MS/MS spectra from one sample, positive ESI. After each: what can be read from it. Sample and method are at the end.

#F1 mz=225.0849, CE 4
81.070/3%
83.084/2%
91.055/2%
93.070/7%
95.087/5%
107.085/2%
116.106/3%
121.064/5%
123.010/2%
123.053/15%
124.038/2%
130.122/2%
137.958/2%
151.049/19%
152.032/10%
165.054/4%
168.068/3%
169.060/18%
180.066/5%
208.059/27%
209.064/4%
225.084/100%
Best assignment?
[M+Na]+ of C8H14N2O4, probably propionylglutamine, CCC(=O)NC(CCC(N)=O)C(=O)O. Confidence 0.81.
Peaks: 225.084 C8H14N2NaO4+ (precursor) | 208.059 C8H11NNaO4+ | 152.032 C5H7NNaO3+ | 151.049 C5H8N2NaO2+ | 124.038 C4H7NNaO2+ | 123.053 C4H8N2NaO+ | 116.106 C6H14NO+ | 93.070 C7H9+ | 91.055 C7H7+ | 81.070 C6H9+
Structure candidates for C8H14N2O4 [M+Na]+, most likely first: propionylglutamine, CCC(=O)NC(CCC(N)=O)C(=O)O 81% | none of these 19%

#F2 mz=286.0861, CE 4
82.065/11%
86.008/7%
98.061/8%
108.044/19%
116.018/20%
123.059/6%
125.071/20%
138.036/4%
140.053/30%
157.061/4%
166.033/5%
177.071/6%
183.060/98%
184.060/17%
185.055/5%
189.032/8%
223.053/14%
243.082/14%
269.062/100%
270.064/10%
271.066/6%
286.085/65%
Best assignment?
Tentative composition C11H16N3O4S+. Confidence 0.50.
Peaks: 286.085 C11H16N3O4S+ (precursor) | 183.060 C8H11N2OS+ | 166.033 C8H8NOS+ | 157.061 C6H9N2O3+ | 140.053 C7H10NS+ | 125.071 C6H9N2O+ | 123.059 C3H11N2OS+ | 116.018 C4H6NOS+ | 108.044 C6H6NO+ | 98.061 C5H8NO+ | 82.065 C5H8N+

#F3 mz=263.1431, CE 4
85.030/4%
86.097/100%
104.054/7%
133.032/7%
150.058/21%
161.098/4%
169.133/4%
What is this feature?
Tentative composition C11H23N2O3S+. The call may need more than this one scan. Confidence 0.56.
Peaks: 150.058 C5H12NO2S+ | 133.032 C5H9O2S+ | 104.054 C4H10NS+ | 86.097 C5H12N+
Structure candidates for C11H22N2O3S [M+H]+, most likely first: Leu-met, CSCCC(NC(=O)C(N)CC(C)C)C(=O)O 9% | H-Ile-Met-OH, CCC(C)C(N)C(=O)NC(CCSC)C(=O)O 3% | none of these 88%

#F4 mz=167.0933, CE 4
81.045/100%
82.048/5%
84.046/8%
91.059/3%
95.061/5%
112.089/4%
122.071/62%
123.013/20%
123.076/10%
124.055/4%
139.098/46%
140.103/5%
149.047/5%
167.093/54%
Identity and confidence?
Tentative composition C7H11N4O+. The call may need more than this one scan. Confidence 0.83.
Peaks: 167.093 C7H11N4O+ (precursor) | 139.098 C6H11N4+ | 122.071 C6H8N3+ | 95.061 C5H7N2+ | 81.045 C4H5N2+
Structure candidates for C7H10N4O [M+H]+, most likely first: 4-amino-5-formamidomethyl-2-methylpyrimidine, Cc1ncc(CNC=O)c(N)n1 46% | none of these 54%

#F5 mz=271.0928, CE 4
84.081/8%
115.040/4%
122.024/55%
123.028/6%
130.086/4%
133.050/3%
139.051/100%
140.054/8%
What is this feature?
C11H15N2O6+; most likely C11H14N2O6 as [M+H]+. No structure assigned. Confidence 0.77.
Peaks: 139.051 C6H7N2O2+ | 122.024 C6H4NO2+ | 115.040 C5H7O3+ | 84.081 C5H10N+
Structure candidates for C11H14N2O6 [M+H]+, most likely first: 1 Beta-ribofuranosylpyridin-4-one 3-carboxamide, NC(=O)c1cn(C2OC(CO)C(O)C2O)ccc1=O 12% | none of these 88%

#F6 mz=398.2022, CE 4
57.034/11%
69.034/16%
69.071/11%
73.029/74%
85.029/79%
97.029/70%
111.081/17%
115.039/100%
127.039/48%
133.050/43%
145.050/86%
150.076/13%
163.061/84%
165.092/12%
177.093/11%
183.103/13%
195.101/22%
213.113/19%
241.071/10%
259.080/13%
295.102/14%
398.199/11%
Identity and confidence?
Tentatively C=C(C)CCOC1OC(COC2OCC(O)C(O)C2O)C(O)C(O)C1O or a related isomer (C16H28O10, [M+NH4]+). Confidence 0.52.
Peaks: 398.199 C16H32NO10+ (precursor) | 213.113 C11H17O4+ | 195.101 C11H15O3+ | 183.103 C10H15O3+ | 165.092 C10H13O2+ | 163.061 C6H11O5+ | 150.076 C5H12NO4+ | 145.050 C6H9O4+ | 133.050 C5H9O4+ | 127.039 C6H7O3+ | 115.039 C5H7O3+ | 111.081 C7H11O+ | 97.029 C5H5O2+ | 85.029 C4H5O2+ | 73.029 C3H5O2+ | 69.071 C5H9+ | 69.034 C4H5O+ | 57.034 C3H5O+
Structure candidates for C16H28O10 [M+NH4]+, most likely first: C=C(C)CCOC1OC(COC2OCC(O)C(O)C2O)C(O)C(O)C1O 8% | C=C(C)CCOC1OC(COC2OC(CO)C(O)C2O)C(O)C(O)C1O 5% | CCC=CCOC1OC(COC2OCC(O)C(O)C2O)C(O)C(O)C1O 5% | none of these 82%

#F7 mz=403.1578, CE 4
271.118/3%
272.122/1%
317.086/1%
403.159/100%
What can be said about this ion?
Tentative composition C16H28NaO10+. Confidence 0.53.
Peaks: 403.159 C16H28NaO10+ (precursor) | 317.086 C11H18NaO9+ | 271.118 C13H19O6+
Structure candidates for C16H28O10 [M+Na]+, most likely first: 3-Methyl-3-butenyl apiosyl-(1->6)-glucoside, C=C(C)CCOC1OC(COC2OCC(O)(CO)C2O)C(O)C(O)C1O 33% | C=C(C)CCOC1OC(COC2OC(CO)C(O)C2O)C(O)C(O)C1O 4% | none of these 63%

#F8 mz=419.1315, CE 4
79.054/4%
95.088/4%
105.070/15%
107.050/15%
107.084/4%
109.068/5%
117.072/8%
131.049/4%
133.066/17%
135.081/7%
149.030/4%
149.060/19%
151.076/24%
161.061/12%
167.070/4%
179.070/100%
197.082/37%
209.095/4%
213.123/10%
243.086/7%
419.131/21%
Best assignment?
C16H28KO10+; most likely C16H28O10 as [M+K]+. No structure assigned. Another ion of the same compound would help confirm this. Confidence 0.72.
Peaks: 419.131 C16H28KO10+ (precursor) | 243.086 C11H15O6+ | 209.095 C10H18KO2+ | 179.070 C10H11O3+ | 167.070 C9H11O3+ | 161.061 C10H9O2+ | 151.076 C9H11O2+ | 149.060 C9H9O2+ | 135.081 C9H11O+ | 133.066 C9H9O+ | 107.050 C7H7O+ | 105.070 C8H9+

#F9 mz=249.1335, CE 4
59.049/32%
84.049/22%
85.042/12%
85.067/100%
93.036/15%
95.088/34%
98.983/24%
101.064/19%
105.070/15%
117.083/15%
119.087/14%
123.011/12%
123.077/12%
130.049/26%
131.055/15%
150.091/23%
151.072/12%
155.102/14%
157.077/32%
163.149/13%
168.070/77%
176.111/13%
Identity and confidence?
Small ions: 163.149 C12H19+, 59.049 C3H7O+. Formula: undetermined. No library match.

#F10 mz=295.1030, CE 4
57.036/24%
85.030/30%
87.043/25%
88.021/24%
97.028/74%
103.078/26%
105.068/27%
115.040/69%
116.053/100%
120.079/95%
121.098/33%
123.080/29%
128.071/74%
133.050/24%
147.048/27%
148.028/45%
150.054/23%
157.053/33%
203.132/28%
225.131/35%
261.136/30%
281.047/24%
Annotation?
Neutral losses: C6H10O5 to 133.050, C6H12O6 to 115.040. Small ions: 128.071 C6H10NO2+. Formula: undetermined. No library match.

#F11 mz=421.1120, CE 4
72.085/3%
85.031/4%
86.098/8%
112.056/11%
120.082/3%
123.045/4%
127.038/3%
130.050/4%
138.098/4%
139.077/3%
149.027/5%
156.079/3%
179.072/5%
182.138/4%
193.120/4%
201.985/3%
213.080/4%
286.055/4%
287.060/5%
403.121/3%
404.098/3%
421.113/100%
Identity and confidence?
Small ions: 130.050 C5H8NO3+. Formula: undetermined. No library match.

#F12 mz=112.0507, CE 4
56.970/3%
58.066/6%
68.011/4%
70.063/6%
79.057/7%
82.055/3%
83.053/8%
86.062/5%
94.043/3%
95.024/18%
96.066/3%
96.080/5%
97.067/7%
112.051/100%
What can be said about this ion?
C4H6N3O+; most likely C4H5N3O as [M+H]+. No structure assigned.

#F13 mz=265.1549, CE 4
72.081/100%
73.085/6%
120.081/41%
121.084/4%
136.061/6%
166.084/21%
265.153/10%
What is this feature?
Tentative composition C14H21N2O3+. The call may need more than this one scan. Confidence 0.76.
Peaks: 265.153 C14H21N2O3+ (precursor) | 120.081 C8H10N+ | 72.081 C4H10N+

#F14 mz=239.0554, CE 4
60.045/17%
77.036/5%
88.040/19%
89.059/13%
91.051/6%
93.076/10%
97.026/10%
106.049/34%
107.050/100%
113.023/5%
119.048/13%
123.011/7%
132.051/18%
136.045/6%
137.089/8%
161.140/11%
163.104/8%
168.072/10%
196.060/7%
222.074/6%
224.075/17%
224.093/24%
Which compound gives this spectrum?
Tentative composition C11H11O6+. Much of the strong signal is not assigned to this ion.

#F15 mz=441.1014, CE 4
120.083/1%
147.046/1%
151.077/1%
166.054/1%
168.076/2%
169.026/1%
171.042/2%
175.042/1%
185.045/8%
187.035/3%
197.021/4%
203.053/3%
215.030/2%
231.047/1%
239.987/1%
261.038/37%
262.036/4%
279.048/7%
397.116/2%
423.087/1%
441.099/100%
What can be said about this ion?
C17H22NaO12+; most likely C17H22O12 as [M+Na]+. No structure assigned. Confidence 0.82.
Peaks: 441.099 C17H22NaO12+ (precursor) | 279.048 C11H12NaO7+ | 261.038 C11H10NaO6+ | 203.053 C6H12NaO6+ | 197.021 C10H6NaO3+ | 185.045 C8H9O5+ | 171.042 C9H8NaO2+

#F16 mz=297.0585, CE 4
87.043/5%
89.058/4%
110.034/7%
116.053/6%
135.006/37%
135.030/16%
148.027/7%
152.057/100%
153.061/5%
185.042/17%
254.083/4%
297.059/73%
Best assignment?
Neutral losses: C6H10O5 to 135.006. Small ions: 135.030 C5H3N4O+, 110.034 C4H4N3O+. Tentative formulas, best first: C9H9N6O6+ (score 0.09, explains 67%). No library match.

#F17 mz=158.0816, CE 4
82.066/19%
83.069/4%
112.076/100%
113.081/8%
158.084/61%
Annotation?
Neutral losses: CH2O2 to 112.076. Tentative formulas, best first: C7H12NO3+ (score 0.85, explains 38%). The first would be C7H11NO3 as [M+H]+. If C7H12NO3+: fragment formulas: 112.076 C6H10NO+, 82.066 C5H8N+. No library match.

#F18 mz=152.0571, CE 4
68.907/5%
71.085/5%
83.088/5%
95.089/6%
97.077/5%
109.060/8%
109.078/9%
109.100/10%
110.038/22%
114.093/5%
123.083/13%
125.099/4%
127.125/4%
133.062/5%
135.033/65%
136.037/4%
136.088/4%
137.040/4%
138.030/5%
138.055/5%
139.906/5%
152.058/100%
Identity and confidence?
Ion formula C5H6N5O+; adduct and structure open.

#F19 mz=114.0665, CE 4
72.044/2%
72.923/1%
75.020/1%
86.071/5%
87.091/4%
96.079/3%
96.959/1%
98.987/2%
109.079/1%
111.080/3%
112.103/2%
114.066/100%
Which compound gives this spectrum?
C4H8N3O+; most likely C4H7N3O as [M+H]+. No structure assigned.

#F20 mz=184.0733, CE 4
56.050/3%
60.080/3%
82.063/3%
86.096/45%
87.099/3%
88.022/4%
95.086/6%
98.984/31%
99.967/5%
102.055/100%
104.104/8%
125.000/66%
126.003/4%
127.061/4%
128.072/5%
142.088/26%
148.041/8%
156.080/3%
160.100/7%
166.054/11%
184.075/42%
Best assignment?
Ion formula C5H15NO4P+; adduct and structure open. Confidence 0.99.
Peaks: 184.075 C5H15NO4P+ (precursor) | 125.000 C2H6O4P+ | 98.984 H4O4P+ | 86.096 C5H12N+

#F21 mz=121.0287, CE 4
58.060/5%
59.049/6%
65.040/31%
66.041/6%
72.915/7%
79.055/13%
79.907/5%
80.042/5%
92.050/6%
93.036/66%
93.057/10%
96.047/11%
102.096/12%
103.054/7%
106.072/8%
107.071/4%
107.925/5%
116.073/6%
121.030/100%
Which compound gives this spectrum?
Tentative composition C7H5O2+.

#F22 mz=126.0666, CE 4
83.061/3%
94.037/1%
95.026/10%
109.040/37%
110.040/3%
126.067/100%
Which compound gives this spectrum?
Tentative composition C5H8N3O+. The call may need more than this one scan. Confidence 0.83.
Peaks: 126.067 C5H8N3O+ (precursor) | 109.040 C5H5N2O+ | 83.061 C4H7N2+
Structure candidates for C5H7N3O [M+H]+, most likely first: 3-Methylcytosine, Cn1c(N)ccnc1=O 21% | 2-methoxypyrimidin-4-amine, COc1nccc(N)n1 3% | none of these 76%
